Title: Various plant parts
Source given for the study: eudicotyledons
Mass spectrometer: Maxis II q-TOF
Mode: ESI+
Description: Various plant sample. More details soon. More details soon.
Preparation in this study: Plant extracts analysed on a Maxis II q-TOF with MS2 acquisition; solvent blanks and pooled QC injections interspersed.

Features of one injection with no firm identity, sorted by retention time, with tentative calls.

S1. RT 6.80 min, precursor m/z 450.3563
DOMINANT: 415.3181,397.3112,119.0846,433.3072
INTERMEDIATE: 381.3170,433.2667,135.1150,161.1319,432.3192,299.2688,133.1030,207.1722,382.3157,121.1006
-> Best ion formula, uncertain: C27H48NO4+. A better scan would help confirm this.

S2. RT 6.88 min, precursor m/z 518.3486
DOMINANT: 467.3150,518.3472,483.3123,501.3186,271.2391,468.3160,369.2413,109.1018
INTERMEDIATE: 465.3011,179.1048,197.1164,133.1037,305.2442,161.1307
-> Best ion formula, uncertain: C30H48NO6+.

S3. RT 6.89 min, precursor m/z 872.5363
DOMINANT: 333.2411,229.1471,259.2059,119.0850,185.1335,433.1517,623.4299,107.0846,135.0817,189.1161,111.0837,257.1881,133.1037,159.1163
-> Fragments with one fitting formula: 159.1163 C12H15+, 119.0850 C9H11+, 107.0846 C8H11+.

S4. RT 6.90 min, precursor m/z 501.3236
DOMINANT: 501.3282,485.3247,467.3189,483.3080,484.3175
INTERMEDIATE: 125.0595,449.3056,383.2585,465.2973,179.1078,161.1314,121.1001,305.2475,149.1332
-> No confident match or formula.

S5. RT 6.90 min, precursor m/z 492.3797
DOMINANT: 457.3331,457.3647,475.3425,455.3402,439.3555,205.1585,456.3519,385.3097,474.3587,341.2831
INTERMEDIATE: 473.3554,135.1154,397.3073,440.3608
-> Not annotated.

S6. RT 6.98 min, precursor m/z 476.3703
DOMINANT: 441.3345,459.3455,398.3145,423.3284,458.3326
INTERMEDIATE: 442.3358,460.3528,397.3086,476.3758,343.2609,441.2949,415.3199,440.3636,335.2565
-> Likely formula C29H46O4 ([M+NH4]+, ion C29H50NO4+). Estimated probability 0.89.
Assigned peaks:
335.2565 = C21H35O3+
397.3086 = C27H41O2+ (C2H9NO2 lost)
415.3199 = C27H43O3+ (C2H7NO lost)
441.3345 = C29H45O3+ (H2O + NH3 lost)
459.3455 = C29H47O4+ (NH3 lost)
460.3528 = C29H48O4+•
476.3758 = C29H50NO4+ (precursor)

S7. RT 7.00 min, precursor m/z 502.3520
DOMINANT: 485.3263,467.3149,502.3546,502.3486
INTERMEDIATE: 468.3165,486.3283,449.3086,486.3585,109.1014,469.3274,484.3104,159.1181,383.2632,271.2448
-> Best ion formula, uncertain: C30H48NO5+. Estimated probability 0.90.
Assigned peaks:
109.1014 = C8H13+
467.3149 = C30H43O4+ (H2O + NH3 lost)
485.3263 = C30H45O5+ (NH3 lost)
502.3486 = C30H48NO5+ (precursor)
502.3546 = C30H48NO5+ (precursor)

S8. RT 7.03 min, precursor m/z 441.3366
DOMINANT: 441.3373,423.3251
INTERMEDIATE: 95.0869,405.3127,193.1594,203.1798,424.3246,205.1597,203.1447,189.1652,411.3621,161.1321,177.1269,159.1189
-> The ion is C29H45O3+.

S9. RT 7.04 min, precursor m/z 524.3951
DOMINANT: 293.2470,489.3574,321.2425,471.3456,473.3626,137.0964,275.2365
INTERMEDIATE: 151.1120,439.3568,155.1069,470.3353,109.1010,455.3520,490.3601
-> Likely formula C30H50O6 ([M+NH4]+, ion C30H54NO6+). Estimated probability 0.88.
Assigned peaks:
109.1010 = C8H13+
137.0964 = C9H13O+
151.1120 = C10H15O+
155.1069 = C9H15O2+
275.2365 = C19H31O+
293.2470 = C19H33O2+
321.2425 = C20H33O3+
471.3456 = C30H47O4+ (2 H2O + NH3 lost)
489.3574 = C30H49O5+ (H2O + NH3 lost)

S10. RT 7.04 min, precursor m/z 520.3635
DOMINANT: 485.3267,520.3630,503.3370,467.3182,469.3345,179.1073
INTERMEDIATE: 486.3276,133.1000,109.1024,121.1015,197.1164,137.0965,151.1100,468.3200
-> Best ion formula, uncertain: C30H50NO6+. Another ion of the same compound would help confirm this. Estimated probability 0.84.
Assigned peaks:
137.0965 = C9H13O+
179.1073 = C11H15O2+
197.1164 = C11H17O3+
485.3267 = C30H45O5+ (H2O + NH3 lost)
503.3370 = C30H47O6+ (NH3 lost)
520.3630 = C30H50NO6+ (precursor)

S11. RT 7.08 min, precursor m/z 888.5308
DOMINANT: 259.2053,229.1425,888.5339,119.0861,107.0848,333.2463,147.1161,91.0541,275.2025,349.2368,159.1165,133.1032,269.1764,93.0714
-> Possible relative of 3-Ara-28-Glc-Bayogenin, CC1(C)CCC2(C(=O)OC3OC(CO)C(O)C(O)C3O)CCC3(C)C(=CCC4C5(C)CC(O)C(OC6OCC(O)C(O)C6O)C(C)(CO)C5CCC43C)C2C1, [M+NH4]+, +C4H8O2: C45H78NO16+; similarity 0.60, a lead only. Fragments with one fitting formula: 159.1165 C12H15+, 119.0861 C9H11+, 107.0848 C8H11+, 91.0541 C7H7+. Often a marker: 91.0541 (benzyl or tropylium); isomers are possible.

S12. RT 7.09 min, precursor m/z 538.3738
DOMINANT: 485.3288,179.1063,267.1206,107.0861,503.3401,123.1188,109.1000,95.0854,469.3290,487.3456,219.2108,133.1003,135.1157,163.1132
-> Best ion formula, uncertain: C30H52NO7+. A better scan would help confirm this.

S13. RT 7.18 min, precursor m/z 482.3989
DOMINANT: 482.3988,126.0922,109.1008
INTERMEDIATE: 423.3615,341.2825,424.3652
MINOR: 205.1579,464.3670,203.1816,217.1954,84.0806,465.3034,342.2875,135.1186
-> Best ion formula, uncertain: C32H52NO2+. Another ion of the same compound would help confirm this. Estimated probability 0.76.
Assigned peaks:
84.0806 = C5H10N+
109.1008 = C8H13+
126.0922 = C7H12NO+
205.1579 = C14H21O+
217.1954 = C16H25+
341.2825 = C24H37O+
423.3615 = C30H47O+ (C2H5NO lost)
464.3670 = C32H48O2+•
482.3988 = C32H52NO2+ (precursor)

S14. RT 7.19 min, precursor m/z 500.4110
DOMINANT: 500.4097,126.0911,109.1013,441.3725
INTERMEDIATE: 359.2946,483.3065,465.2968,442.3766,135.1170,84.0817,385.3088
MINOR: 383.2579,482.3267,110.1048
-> Best ion formula, uncertain: C32H54NO3+. Estimated probability 0.80.
Assigned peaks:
84.0817 = C5H10N+
109.1013 = C8H13+
126.0911 = C7H12NO+
359.2946 = C24H39O2+
385.3088 = C26H41O2+
441.3725 = C30H49O2+ (C2H5NO lost)
500.4097 = C32H54NO3+ (precursor)

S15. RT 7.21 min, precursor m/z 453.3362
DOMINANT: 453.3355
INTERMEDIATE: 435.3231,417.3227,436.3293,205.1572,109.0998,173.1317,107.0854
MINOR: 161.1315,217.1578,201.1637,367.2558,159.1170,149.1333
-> Best ion formula, uncertain: C30H45O3+.
